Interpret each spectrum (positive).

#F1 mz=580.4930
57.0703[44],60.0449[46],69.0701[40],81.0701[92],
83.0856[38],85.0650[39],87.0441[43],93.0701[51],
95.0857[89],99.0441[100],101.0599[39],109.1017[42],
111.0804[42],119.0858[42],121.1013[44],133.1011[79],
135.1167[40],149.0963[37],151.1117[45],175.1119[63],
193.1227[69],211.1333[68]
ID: Ranked ion formulas (unconfirmed): C35H66NO5+ (100% of fragment height). Assuming C35H66NO5+: assigned ions: 211.1333 C12H19O3+, 193.1227 C12H17O2+, 175.1119 C12H15O+, 151.1117 C10H15O+, 149.0963 C10H13O+, 135.1167 C10H15+, 119.0858 C9H11+, 111.0804 C7H11O+, 109.1017 C8H13+, 101.0599 C5H9O2+, 99.0441 C5H7O2+, 95.0857 C7H11+, 93.0701 C7H9+, 87.0441 C4H7O2+, 85.0650 C5H9O+, 83.0856 C6H11+, 81.0701 C6H9+, 69.0701 C5H9+, 57.0703 C4H9+. Observed at 6.9 min.

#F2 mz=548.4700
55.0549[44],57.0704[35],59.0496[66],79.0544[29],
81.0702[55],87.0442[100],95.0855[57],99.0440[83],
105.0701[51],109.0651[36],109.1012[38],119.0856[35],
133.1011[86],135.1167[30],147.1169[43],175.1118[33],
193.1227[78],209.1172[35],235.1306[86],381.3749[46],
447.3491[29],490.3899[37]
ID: Low-mass fragments fit 147.1169 C11H15+, 135.1167 C10H15+, 119.0856 C9H11+, 109.1012 C8H13+, 109.0651 C7H9O+, 105.0701 C8H9+, 95.0855 C7H11+, 87.0442 C4H7O2+, 81.0702 C6H9+, 79.0544 C6H7+, 59.0496 C3H7O+, 57.0704 C4H9+, 55.0549 C4H7+. Observed at 6.9 min.

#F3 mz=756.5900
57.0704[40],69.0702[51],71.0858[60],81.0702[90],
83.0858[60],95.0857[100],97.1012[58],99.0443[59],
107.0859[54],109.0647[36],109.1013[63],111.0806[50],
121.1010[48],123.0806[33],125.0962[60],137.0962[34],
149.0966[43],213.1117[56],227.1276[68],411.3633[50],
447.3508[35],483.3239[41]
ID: Best ion formula, uncertain: C43H83NO7P+. This scan alone may not settle the call. Confidence 0.68. Observed at 6.8 min.
Assigned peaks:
  483.3239: C27H48O5P+
  411.3633: C29H47O+
  227.1276: C12H19O4+
  213.1117: C11H17O4+
  149.0966: C10H13O+
  137.0962: C9H13O+
  111.0806: C7H11O+
  109.1013: C8H13+
  109.0647: C7H9O+
  107.0859: C8H11+
  99.0443: C5H7O2+
  97.1012: C7H13+
  95.0857: C7H11+
  83.0858: C6H11+
  81.0702: C6H9+
  71.0858: C5H11+
  69.0702: C5H9+
  57.0704: C4H9+

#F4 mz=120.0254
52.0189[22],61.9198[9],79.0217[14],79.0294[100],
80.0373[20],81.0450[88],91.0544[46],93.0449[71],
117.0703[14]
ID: Not annotated. Observed at 6.8 min.

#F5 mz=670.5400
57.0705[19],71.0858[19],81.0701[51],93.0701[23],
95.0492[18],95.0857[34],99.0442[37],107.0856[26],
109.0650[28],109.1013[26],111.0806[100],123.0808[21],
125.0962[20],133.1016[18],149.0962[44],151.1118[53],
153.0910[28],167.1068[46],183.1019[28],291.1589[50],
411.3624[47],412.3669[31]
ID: Likely formula C42H68O5 ([M+NH4]+, ion C42H72NO5+). This scan alone may not settle the call. Confidence 0.77. Observed at 7.0 min.
Candidates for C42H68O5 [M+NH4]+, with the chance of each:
  CCCCCC=CCC=CCCCCCCCC(=O)OC1CCC2(C)C(CCC3C2CC(=O)C2(C)C(C(C)CCC(=O)O)CCC32)C1 (in silico) 12%
  other 88%
Assigned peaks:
  411.3624: C29H47O+
  291.1589: C17H23O4+
  183.1019: C10H15O3+
  167.1068: C10H15O2+
  153.0910: C9H13O2+
  151.1118: C10H15O+
  149.0962: C10H13O+
  111.0806: C7H11O+
  109.1013: C8H13+
  109.0650: C7H9O+
  107.0856: C8H11+
  99.0442: C5H7O2+
  95.0857: C7H11+
  95.0492: C6H7O+
  93.0701: C7H9+
  81.0701: C6H9+
  71.0858: C5H11+
  57.0705: C4H9+

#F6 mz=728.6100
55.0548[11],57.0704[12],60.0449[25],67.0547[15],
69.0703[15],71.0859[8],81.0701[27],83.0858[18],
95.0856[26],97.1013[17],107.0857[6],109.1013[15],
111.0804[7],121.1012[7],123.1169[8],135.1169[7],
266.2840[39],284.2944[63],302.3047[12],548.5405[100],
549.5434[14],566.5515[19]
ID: Low-mass fragments fit 135.1169 C10H15+, 123.1169 C9H15+, 109.1013 C8H13+, 107.0857 C8H11+, 97.1013 C7H13+, 95.0856 C7H11+, 83.0858 C6H11+, 81.0701 C6H9+, 71.0859 C5H11+, 69.0703 C5H9+, 67.0547 C5H7+, 60.0449 C2H6NO+, 57.0704 C4H9+, 55.0548 C4H7+. Ranked ion formulas (unconfirmed): C46H83NO3P+ (100% of fragment height). Observed at 7.1 min.

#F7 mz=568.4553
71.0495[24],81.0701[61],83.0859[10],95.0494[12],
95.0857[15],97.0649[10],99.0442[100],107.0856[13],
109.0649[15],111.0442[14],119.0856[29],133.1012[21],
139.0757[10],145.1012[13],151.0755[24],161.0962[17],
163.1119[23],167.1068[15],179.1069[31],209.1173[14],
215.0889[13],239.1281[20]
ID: Ranked ion formulas (unconfirmed): C33H62NO6+ (96% of fragment height). The first would be C33H58O6 as [M+NH4]+. Assuming C33H62NO6+: main product ions: 239.1281 C13H19O4+, 209.1173 C12H17O3+, 179.1069 C11H15O2+, 167.1068 C10H15O2+, 163.1119 C11H15O+, 161.0962 C11H13O+, 151.0755 C9H11O2+, 145.1012 C11H13+, 139.0757 C8H11O2+, 119.0856 C9H11+, 111.0442 C6H7O2+, 109.0649 C7H9O+, 107.0856 C8H11+, 99.0442 C5H7O2+, 97.0649 C6H9O+, 95.0857 C7H11+, 95.0494 C6H7O+, 83.0859 C6H11+, 81.0701 C6H9+, 71.0495 C4H7O+. Observed at 6.8 min.

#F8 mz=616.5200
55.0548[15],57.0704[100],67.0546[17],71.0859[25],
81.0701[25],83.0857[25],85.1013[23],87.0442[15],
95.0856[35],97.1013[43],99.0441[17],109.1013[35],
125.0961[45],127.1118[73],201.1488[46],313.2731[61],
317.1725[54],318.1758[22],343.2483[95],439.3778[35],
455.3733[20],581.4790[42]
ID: Low-mass fragments fit 109.1013 C8H13+, 97.1013 C7H13+, 95.0856 C7H11+, 87.0442 C4H7O2+, 85.1013 C6H13+, 83.0857 C6H11+, 81.0701 C6H9+, 71.0859 C5H11+, 67.0546 C5H7+, 57.0704 C4H9+, 55.0548 C4H7+. Observed at 6.9 min.

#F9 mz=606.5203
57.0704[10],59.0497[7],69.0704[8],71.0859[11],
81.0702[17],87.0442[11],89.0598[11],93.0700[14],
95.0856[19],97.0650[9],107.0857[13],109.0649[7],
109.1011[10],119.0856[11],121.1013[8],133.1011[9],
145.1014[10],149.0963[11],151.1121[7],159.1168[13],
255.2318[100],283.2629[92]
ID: Low-mass fragments fit 159.1168 C12H15+, 151.1121 C10H15O+, 149.0963 C10H13O+, 145.1014 C11H13+, 119.0856 C9H11+, 109.1011 C8H13+, 107.0857 C8H11+, 97.0650 C6H9O+, 95.0856 C7H11+, 93.0700 C7H9+, 89.0598 C4H9O2+, 87.0442 C4H7O2+, 81.0702 C6H9+, 71.0859 C5H11+, 69.0704 C5H9+, 59.0497 C3H7O+, 57.0704 C4H9+. Ranked ion formulas (unconfirmed): C36H68N3O4+ (100% of fragment height). Observed at 7.0 min.

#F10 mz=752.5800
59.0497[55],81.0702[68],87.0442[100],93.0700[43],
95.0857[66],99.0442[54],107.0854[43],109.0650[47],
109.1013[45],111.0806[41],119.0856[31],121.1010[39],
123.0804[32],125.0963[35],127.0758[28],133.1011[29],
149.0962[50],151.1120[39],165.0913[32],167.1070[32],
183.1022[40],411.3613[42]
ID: Low-mass fragments fit 151.1120 C10H15O+, 127.0758 C7H11O2+, 119.0856 C9H11+, 111.0806 C7H11O+, 109.1013 C8H13+, 107.0854 C8H11+, 95.0857 C7H11+, 93.0700 C7H9+, 87.0442 C4H7O2+, 81.0702 C6H9+, 59.0497 C3H7O+. Ranked ion formulas (unconfirmed): C40H83NO9P+ (100% of fragment height); C47H78NO6+ (100% of fragment height). Observed at 7.0 min.

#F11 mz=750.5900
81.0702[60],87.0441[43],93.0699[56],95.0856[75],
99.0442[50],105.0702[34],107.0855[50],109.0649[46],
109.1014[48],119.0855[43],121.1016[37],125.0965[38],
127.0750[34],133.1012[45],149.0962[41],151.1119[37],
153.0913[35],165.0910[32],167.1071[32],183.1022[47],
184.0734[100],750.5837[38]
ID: Low-mass fragments fit 119.0855 C9H11+, 109.1014 C8H13+, 107.0855 C8H11+, 105.0702 C8H9+, 95.0856 C7H11+, 93.0699 C7H9+, 87.0441 C4H7O2+, 81.0702 C6H9+. Observed at 7.1 min.

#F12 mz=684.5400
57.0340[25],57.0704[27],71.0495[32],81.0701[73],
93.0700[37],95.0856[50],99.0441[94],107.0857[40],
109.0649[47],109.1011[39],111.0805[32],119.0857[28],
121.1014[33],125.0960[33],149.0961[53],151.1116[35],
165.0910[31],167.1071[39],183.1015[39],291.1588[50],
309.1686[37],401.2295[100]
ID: Best ion formula, uncertain: C39H74NO8+. Confidence 0.65. Observed at 6.9 min.
Assigned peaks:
  309.1686: C17H25O5+
  291.1588: C17H23O4+
  183.1015: C10H15O3+
  167.1071: C10H15O2+
  165.0910: C10H13O2+
  151.1116: C10H15O+
  149.0961: C10H13O+
  119.0857: C9H11+
  111.0805: C7H11O+
  109.1011: C8H13+
  109.0649: C7H9O+
  107.0857: C8H11+
  99.0441: C5H7O2+
  95.0856: C7H11+
  93.0700: C7H9+
  81.0701: C6H9+
  71.0495: C4H7O+
  57.0704: C4H9+
  57.0340: C3H5O+

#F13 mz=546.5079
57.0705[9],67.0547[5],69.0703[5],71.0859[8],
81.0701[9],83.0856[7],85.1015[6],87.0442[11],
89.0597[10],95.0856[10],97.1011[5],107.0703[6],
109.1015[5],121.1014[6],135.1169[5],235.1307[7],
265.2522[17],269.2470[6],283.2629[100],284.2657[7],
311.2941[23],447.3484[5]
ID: Low-mass fragments fit 135.1169 C10H15+, 109.1015 C8H13+, 107.0703 C4H11O3+, 95.0856 C7H11+, 89.0597 C4H9O2+, 87.0442 C4H7O2+, 85.1015 C6H13+, 83.0856 C6H11+, 81.0701 C6H9+, 71.0859 C5H11+, 69.0703 C5H9+, 57.0705 C4H9+. Ranked ion formulas (unconfirmed): C32H68NO5+ (84% of fragment height). Observed at 7.0 min.

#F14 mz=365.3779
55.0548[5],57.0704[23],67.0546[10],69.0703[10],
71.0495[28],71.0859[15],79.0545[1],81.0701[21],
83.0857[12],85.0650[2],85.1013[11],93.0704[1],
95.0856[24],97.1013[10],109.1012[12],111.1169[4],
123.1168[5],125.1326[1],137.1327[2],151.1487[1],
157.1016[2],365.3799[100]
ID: Best ion formula, uncertain: C25H49O+. Confidence 0.89. Observed at 6.9 min.
Candidates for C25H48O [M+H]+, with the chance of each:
  CCCCCCCCCCCCCCCCCCCCCC=CC(C)=O (in silico) 8%
  CC=CC(=O)CCCCCCCCCCCCCCCCCCCCC (in silico) 4%
  other 88%
Assigned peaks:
  365.3799: C25H49O+ precursor
  137.1327: C10H17+
  123.1168: C9H15+
  111.1169: C8H15+
  109.1012: C8H13+
  97.1013: C7H13+
  95.0856: C7H11+
  85.1013: C6H13+
  85.0650: C5H9O+
  83.0857: C6H11+
  81.0701: C6H9+
  71.0859: C5H11+
  71.0495: C4H7O+
  69.0703: C5H9+
  67.0546: C5H7+
  57.0704: C4H9+
  55.0548: C4H7+

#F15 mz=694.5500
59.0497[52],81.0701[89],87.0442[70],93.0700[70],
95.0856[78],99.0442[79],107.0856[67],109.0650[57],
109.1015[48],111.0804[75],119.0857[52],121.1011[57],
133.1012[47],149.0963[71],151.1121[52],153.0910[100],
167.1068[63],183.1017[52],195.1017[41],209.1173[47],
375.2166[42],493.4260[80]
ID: Low-mass fragments fit 151.1121 C10H15O+, 149.0963 C10H13O+, 119.0857 C9H11+, 109.1015 C8H13+, 109.0650 C7H9O+, 107.0856 C8H11+, 99.0442 C5H7O2+, 95.0856 C7H11+, 93.0700 C7H9+, 87.0442 C4H7O2+, 81.0701 C6H9+, 59.0497 C3H7O+. Observed at 7.0 min.

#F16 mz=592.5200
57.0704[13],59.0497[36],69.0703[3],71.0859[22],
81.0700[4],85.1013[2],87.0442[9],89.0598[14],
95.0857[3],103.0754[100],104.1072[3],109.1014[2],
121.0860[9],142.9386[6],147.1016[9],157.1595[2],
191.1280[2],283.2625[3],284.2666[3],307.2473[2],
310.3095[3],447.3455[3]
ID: Low-mass fragments fit 89.0598 C4H9O2+, 87.0442 C4H7O2+, 71.0859 C5H11+, 59.0497 C3H7O+, 57.0704 C4H9+. Observed at 7.0 min.

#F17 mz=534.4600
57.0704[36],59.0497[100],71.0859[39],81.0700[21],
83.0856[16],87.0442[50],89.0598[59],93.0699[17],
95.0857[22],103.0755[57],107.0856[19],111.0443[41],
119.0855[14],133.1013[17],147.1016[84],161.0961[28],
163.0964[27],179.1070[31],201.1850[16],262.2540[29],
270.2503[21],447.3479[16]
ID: Low-mass fragments fit 119.0855 C9H11+, 111.0443 C6H7O2+, 107.0856 C8H11+, 95.0857 C7H11+, 93.0699 C7H9+, 89.0598 C4H9O2+, 87.0442 C4H7O2+, 83.0856 C6H11+, 81.0700 C6H9+, 71.0859 C5H11+, 59.0497 C3H7O+, 57.0704 C4H9+. Often a marker: 89.0598 (polyethylene glycol unit); isomers are possible. Observed at 6.8 min.

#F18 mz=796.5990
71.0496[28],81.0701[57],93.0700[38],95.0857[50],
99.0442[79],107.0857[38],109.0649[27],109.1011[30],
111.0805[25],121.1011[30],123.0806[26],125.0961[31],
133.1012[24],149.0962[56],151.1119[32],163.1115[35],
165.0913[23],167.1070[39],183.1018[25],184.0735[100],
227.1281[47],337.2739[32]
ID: Low-mass fragments fit 109.1011 C8H13+, 107.0857 C8H11+, 95.0857 C7H11+, 93.0700 C7H9+, 81.0701 C6H9+, 71.0496 C4H7O+. Observed at 6.7 min.

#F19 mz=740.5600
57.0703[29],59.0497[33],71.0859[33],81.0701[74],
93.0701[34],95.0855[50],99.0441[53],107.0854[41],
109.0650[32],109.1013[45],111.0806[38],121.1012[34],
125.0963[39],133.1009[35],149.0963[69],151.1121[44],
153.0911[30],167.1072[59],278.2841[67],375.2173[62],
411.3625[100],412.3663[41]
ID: Best ion formula, uncertain: C40H79NNaO9+. Another ion of the same compound would help confirm this. Confidence 0.51. Observed at 7.0 min.
Assigned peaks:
  375.2173: C22H31O5+
  278.2841: C19H36N+
  167.1072: C10H15O2+
  153.0911: C9H13O2+
  151.1121: C10H15O+
  149.0963: C10H13O+
  111.0806: C7H11O+
  109.1013: C8H13+
  109.0650: C7H9O+
  107.0854: C8H11+
  99.0441: C5H7O2+
  95.0855: C7H11+
  93.0701: C7H9+
  81.0701: C6H9+
  71.0859: C5H11+
  59.0497: C3H7O+
  57.0703: C4H9+

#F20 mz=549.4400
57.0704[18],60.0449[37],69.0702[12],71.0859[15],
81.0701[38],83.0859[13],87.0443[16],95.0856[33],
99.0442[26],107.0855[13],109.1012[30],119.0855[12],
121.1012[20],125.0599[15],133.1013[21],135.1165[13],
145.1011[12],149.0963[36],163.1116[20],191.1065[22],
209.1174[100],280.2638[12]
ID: Low-mass fragments fit 149.0963 C10H13O+, 145.1011 C11H13+, 135.1165 C10H15+, 125.0599 C7H9O2+, 119.0855 C9H11+, 109.1012 C8H13+, 107.0855 C8H11+, 99.0442 C5H7O2+, 95.0856 C7H11+, 87.0443 C4H7O2+, 83.0859 C6H11+, 81.0701 C6H9+, 71.0859 C5H11+, 69.0702 C5H9+, 60.0449 C2H6NO+, 57.0704 C4H9+. Observed at 6.9 min.

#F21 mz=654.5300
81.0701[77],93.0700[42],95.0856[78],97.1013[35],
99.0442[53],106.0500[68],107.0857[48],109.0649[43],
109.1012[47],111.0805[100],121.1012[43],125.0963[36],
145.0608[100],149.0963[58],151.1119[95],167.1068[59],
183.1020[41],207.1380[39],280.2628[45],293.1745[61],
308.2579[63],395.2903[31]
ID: Best ion formula, uncertain: C38H72NO7+. Confidence 0.81. Observed at 6.9 min.
Assigned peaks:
  308.2579: C19H34NO2+
  293.1745: C17H25O4+
  280.2628: C18H34NO+
  207.1380: C13H19O2+
  183.1020: C10H15O3+
  167.1068: C10H15O2+
  151.1119: C10H15O+
  149.0963: C10H13O+
  111.0805: C7H11O+
  109.1012: C8H13+
  109.0649: C7H9O+
  107.0857: C8H11+
  99.0442: C5H7O2+
  97.1013: C7H13+
  95.0856: C7H11+
  93.0700: C7H9+
  81.0701: C6H9+

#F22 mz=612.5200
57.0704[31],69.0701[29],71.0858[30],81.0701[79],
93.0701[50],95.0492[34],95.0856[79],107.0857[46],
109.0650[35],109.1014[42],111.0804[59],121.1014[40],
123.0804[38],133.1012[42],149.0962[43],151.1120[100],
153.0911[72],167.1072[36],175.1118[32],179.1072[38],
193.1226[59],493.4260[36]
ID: Best ion formula, uncertain: C36H70NO6+. Another ion of the same compound would help confirm this. Confidence 0.53. Observed at 7.1 min.
Assigned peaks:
  493.4260: C31H57O4+
  193.1226: C12H17O2+
  179.1072: C11H15O2+
  175.1118: C12H15O+
  167.1072: C10H15O2+
  153.0911: C9H13O2+
  151.1120: C10H15O+
  149.0962: C10H13O+
  111.0804: C7H11O+
  109.1014: C8H13+
  109.0650: C7H9O+
  107.0857: C8H11+
  95.0856: C7H11+
  95.0492: C6H7O+
  93.0701: C7H9+
  81.0701: C6H9+
  71.0858: C5H11+
  69.0701: C5H9+
  57.0704: C4H9+

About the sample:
Sample origin: Homo sapiens
MS platform: Q Exactive
Preparation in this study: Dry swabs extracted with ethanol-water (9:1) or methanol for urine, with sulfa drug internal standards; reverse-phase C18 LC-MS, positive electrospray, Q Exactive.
Sample: method: C18 positive ESI, Q Exactive; extract: ethanol-water (9:1); clinical group: healthy; material: vagina
Data set: Amerindians UrbanizationGradient
Tags: feces, urine, skin, urban
